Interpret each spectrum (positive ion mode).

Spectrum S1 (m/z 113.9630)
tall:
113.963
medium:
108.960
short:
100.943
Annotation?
Likely inorganic or metal-containing ion. This scan alone may not settle the call. Retention time: 384 s.

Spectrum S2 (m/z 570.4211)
tall:
227.200 [C14H27O2+]	570.420 [C28H60NO10+ precursor]
medium:
228.202	553.396 [C28H57O10+ loss of NH3]
short:
229.208	554.401
What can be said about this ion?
Likely CCCCCCCCCCCC(=O)OCCOCCOCCOCCOCCOCCOCCOCCO or a close isomer (C28H56O10, [M+NH4]+). Class: Fatty Acyls. Retention time: 381 s.
Chance of each structure for C28H56O10 [M+NH4]+: CCCCCCCCCCCC(=O)OCCOCCOCCOCCOCCOCCOCCOCCO: 0.74; none of these: 0.26

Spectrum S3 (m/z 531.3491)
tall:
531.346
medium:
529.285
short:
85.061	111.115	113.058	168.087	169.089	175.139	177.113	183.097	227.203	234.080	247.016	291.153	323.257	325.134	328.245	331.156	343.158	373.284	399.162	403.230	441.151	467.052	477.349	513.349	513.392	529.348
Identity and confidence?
Composition C26H52NaO9+; not identified further. Another ion of the same compound would help confirm this. Retention time: 383 s.

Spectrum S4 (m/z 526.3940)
tall:
227.199 [C14H27O2+]
medium:
228.201	509.367 [C26H53O9+ loss of NH3]	526.394 [C26H56NO9+ precursor]
short:
109.099	133.087	143.063	177.108	178.118	184.070	199.113	207.073	211.089	229.202	235.096	263.012	293.048	301.185	305.892	325.212	337.266	349.165	359.273	423.266	439.167	507.358	507.396	510.357
What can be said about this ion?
Tentatively CCCCCCCCCCCC(=O)OCCOCCOCCOCCOCCOCCOCCO or a related isomer (C26H52O9, [M+NH4]+). Class: Fatty Acyls. Retention time: 382 s.
Chance of each structure for C26H52O9 [M+NH4]+: CCCCCCCCCCCC(=O)OCCOCCOCCOCCOCCOCCOCCO: 0.69; none of these: 0.31

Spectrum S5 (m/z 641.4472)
tall:
227.199 [C14H27O2+]
medium:
228.202	607.313	641.450 [C32H65O12+ precursor]
short:
99.084	101.092	111.119	173.996	176.101	177.107	215.155	216.164	231.139 [C15H19O2+]	233.175	284.166	293.216	315.250 [C18H35O4+]	359.280 [C20H39O5+]	427.153	451.300	545.336	561.387	562.406	597.411	621.376	638.387	639.460	639.885
Which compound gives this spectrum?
Likely formula C32H64O12 ([M+H]+, ion C32H65O12+). Retention time: 381 s.
Chance of each structure for C32H64O12 [M+H]+: CCCCCCCCCCCC(=O)OCCOCCOCCOCCOCCOCCOCCOCCOCCOCCO: 0.37; none of these: 0.63

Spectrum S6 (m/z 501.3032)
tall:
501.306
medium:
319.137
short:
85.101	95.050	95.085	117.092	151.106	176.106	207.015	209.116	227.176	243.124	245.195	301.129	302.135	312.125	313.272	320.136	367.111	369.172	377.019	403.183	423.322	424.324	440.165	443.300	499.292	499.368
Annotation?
Composition C24H46NaO9+; not identified further. This scan alone may not settle the call. Retention time: 383 s.

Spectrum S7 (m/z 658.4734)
tall:
227.200 [C14H27O2+]	658.473 [C32H68NO12+ precursor]
medium:
228.203
short:
133.082	177.109	561.399 [C30H57O9+ loss of C2H11NO3]	641.446 [C32H65O12+ loss of NH3]	642.446 [C31H64NO12+ loss of CH4]	655.361	656.366	656.477
Best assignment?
Tentatively CCCCCCCCCCCC(=O)OCCOCCOCCOCCOCCOCCOCCOCCOCCOCCO or a related isomer (C32H64O12, [M+NH4]+). Retention time: 381 s.
Chance of each structure for C32H64O12 [M+NH4]+: CCCCCCCCCCCC(=O)OCCOCCOCCOCCOCCOCCOCCOCCOCCOCCO: 0.70; none of these: 0.30

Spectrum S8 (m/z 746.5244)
tall:
227.202 [C14H27O2+]	746.522 [C36H76NO14+ precursor]
medium:
228.206
short:
177.112 [C8H17O4+]	178.119	202.162	207.130	227.123	229.203	235.112 [C17H15O+]	257.225	261.031	297.148	330.326	359.283	385.163	401.276	453.200	465.054	496.282	663.427	685.479	687.492	729.502	743.414	743.480	744.422	744.463
What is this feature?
Tentatively CCCCCCCCCCCC(=O)OCCOCCOCCOCCOCCOCCOCCOCCOCCOCCOCCOCCO or a related isomer (C36H72O14, [M+NH4]+). Class: Fatty Acyls. This scan alone may not settle the call. Retention time: 380 s.
Chance of each structure for C36H72O14 [M+NH4]+: CCCCCCCCCCCC(=O)OCCOCCOCCOCCOCCOCCOCCOCCOCCOCCOCCOCCO: 0.66; none of these: 0.34

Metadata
Organism: Homo sapiens
Acquired on: maXis
Preparation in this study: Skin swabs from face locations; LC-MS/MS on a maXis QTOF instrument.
This injection: treatment: no cleanser (washout, water only); time: end of washout, week 4; material: facial skin swab
Title: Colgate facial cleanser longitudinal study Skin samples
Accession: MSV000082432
